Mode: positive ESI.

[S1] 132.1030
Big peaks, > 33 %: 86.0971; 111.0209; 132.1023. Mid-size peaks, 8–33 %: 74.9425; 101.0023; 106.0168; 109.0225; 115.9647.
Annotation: C6H14NO2+; most likely C6H13NO2 as [M+H]+. No structure assigned. RT 8.0 min.

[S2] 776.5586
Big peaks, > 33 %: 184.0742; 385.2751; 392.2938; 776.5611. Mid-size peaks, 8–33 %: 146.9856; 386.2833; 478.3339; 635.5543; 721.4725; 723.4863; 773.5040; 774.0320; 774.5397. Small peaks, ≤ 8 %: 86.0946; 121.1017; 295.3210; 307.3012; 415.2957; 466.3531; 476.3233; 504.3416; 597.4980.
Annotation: Best ion formula, uncertain: C45H79NO7P+. Likely class: Glycerophospholipids. Estimated probability 0.89. RT 8.1 min.

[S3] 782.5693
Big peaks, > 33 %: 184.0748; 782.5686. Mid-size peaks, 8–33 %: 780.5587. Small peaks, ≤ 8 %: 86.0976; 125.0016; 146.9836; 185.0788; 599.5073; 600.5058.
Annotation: Best ion formula, uncertain: C44H81NO8P+. Likely class: Glycerophospholipids. Estimated probability 0.70. RT 8.1 min.

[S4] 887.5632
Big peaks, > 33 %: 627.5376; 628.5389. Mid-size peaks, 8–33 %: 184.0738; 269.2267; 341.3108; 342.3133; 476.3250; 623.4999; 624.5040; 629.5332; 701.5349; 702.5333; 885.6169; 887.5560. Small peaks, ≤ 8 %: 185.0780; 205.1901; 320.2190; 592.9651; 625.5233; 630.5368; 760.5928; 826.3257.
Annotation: Peaks explained: 627.5376 C41H71O4+, 623.4999 C34H72O7P+, 269.2267 C20H29+. Probably PI 38:4, C47H83O13P, as [M+H]+. Estimated probability 0.75. RT 8.2 min.

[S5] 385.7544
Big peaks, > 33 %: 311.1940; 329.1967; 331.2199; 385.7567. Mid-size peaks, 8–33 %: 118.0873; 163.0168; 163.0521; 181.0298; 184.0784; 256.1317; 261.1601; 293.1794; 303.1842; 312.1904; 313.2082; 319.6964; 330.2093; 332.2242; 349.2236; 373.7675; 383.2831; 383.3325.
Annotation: Fragments with one fitting formula: 118.0873 C5H12NO2+. RT 8.2 min.

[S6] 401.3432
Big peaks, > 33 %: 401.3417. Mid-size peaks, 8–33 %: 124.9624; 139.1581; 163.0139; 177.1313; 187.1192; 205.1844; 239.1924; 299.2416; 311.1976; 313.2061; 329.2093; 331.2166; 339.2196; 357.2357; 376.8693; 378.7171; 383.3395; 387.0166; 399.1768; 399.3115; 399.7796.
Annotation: Composition C27H45O2+; not identified further. A better scan would help confirm this. Much of the strong signal is not assigned to this ion. RT 8.3 min.

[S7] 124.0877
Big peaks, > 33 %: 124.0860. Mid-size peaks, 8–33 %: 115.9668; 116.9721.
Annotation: Best ion formula, uncertain: C6H10N3+. A better scan would help confirm this. RT 8.3 min.

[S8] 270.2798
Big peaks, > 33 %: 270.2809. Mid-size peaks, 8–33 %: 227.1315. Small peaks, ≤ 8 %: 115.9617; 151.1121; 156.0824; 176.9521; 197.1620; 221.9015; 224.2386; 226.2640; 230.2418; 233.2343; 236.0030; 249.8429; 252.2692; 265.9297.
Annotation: Best ion formula, uncertain: C17H36NO+. A better scan would help confirm this. RT 8.5 min.

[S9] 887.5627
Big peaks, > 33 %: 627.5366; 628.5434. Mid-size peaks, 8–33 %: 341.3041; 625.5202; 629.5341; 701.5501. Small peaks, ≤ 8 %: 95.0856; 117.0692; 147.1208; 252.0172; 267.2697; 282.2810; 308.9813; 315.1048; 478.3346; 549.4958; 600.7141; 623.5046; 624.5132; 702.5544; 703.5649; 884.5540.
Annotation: Probably PI 38:4, C47H83O13P, as [M+H]+. Estimated probability 0.75. RT 8.6 min.

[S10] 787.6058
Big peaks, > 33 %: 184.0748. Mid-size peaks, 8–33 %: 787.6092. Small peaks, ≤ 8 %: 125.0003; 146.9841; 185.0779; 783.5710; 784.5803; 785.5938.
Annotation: Composition C44H85NO8P+; not identified further. Likely class: Glycerophospholipids. What was isolated is the M+1 isotope of that ion. Estimated probability 0.95. RT 8.6 min.

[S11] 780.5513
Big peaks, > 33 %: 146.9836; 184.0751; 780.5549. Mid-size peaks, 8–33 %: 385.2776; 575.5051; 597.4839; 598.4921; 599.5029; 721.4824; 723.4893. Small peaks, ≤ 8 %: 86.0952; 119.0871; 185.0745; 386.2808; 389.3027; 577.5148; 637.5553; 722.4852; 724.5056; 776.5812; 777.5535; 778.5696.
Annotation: Main product ions: 721.4824 C39H71NaO8P+, 598.4921 C33H70NNaO4P+, 389.3027 C23H42NaO3+, 385.2776 C25H37O3+. Best ion formula, uncertain: C42H80NNaO8P+. Likely class: Glycerophospholipids. Estimated probability 0.62. RT 8.6 min.

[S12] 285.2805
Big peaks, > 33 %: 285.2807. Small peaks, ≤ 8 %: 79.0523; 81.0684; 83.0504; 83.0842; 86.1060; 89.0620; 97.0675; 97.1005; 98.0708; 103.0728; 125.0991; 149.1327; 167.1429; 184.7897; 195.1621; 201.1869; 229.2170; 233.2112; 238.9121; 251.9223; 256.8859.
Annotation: Best ion formula, uncertain: C18H37O2+. RT 8.6 min.

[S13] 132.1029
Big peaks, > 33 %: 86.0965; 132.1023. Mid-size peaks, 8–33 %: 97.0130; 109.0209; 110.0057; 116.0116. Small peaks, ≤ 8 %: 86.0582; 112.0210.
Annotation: [M+H]+ of C6H13NO2; a weak lead is Leucine, CC(C)CC(N)C(=O)O or something close to it. Likely class: Carboxylic acids and derivatives. A better scan would help confirm this. Estimated probability 0.58. RT 8.6 min.
Structure candidates for C6H13NO2 [M+H]+, most likely first: Leucine, CC(C)CC(N)C(=O)O, p=0.58; Isoleucine, CCC(C)C(N)C(=O)O, p=0.08; other, p=0.34

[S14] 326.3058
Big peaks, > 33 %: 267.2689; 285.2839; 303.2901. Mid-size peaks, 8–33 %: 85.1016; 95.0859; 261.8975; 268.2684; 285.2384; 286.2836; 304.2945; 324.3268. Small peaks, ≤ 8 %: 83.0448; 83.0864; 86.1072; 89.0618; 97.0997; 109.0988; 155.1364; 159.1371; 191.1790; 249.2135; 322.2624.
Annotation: Composition C20H40NO2+; not identified further. A better scan would help confirm this. Much of the strong signal is not assigned to this ion. RT 8.7 min.

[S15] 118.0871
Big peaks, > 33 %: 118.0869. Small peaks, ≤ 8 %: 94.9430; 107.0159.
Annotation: Best ion formula, uncertain: C5H12NO2+. A better scan would help confirm this. RT 8.7 min.

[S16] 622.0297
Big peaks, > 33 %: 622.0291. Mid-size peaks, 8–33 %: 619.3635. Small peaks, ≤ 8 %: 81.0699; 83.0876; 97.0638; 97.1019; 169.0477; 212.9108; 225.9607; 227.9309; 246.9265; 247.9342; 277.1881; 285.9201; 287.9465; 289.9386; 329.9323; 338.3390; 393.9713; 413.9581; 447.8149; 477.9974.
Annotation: Fragments with one fitting formula: 97.1019 C7H13+. RT 8.7 min.

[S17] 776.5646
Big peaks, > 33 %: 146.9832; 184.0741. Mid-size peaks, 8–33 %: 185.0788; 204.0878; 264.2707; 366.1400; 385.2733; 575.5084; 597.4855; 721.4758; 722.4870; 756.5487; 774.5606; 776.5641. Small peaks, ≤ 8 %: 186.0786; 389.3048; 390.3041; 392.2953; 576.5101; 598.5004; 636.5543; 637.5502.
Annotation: Composition C45H79NO7P+; not identified further. Likely class: Glycerophospholipids. A better scan would help confirm this. Estimated probability 0.97. RT 8.8 min.

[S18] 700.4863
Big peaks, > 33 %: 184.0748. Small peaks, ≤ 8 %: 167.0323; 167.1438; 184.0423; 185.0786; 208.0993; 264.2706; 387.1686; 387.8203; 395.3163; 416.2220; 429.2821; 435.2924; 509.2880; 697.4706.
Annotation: Probably PC 30:3, C38H70NO8P, as [M+H]+. A better scan would help confirm this. Estimated probability 0.79. RT 8.9 min.

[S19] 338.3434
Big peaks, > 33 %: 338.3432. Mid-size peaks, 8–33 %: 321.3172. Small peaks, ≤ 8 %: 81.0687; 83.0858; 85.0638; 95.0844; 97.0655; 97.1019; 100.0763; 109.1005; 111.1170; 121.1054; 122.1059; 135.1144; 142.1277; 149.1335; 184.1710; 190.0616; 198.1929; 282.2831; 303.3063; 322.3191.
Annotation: Probably FA 22:1 amide, C22H43NO, as [M+H]+. Estimated probability 0.75. RT 9.0 min.

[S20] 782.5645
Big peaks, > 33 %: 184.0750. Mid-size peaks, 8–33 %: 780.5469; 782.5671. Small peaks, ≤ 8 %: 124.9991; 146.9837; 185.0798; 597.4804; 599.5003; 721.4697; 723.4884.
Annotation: Best ion formula, uncertain: C44H81NO8P+. Likely class: Glycerophospholipids. Estimated probability 0.70. RT 9.1 min.

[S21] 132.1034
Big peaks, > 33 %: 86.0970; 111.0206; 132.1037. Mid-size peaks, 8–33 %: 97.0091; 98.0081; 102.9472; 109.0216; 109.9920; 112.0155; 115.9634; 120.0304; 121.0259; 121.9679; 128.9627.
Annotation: Best ion formula, uncertain: C6H14NO2+. A better scan would help confirm this. Much of the strong signal is not assigned to this ion. RT 9.1 min.

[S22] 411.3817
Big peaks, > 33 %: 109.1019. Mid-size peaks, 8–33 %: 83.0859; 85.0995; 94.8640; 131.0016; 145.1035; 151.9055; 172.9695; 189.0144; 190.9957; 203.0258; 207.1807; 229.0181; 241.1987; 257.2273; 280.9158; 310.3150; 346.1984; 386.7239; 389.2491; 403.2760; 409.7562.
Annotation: Composition C26H51O3+; not identified further. A better scan would help confirm this. Much of the strong signal is not assigned to this ion. RT 9.1 min.

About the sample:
Sample origin: Mus musculus
Mass spectrometer: Bruker impact HD (Q-TOF)
Material: fetal brain
Time: embryonic day 17.5
Project: Maternal and fetal metabolites during MIA (mouse) Streptomycin/control E17.5
Repository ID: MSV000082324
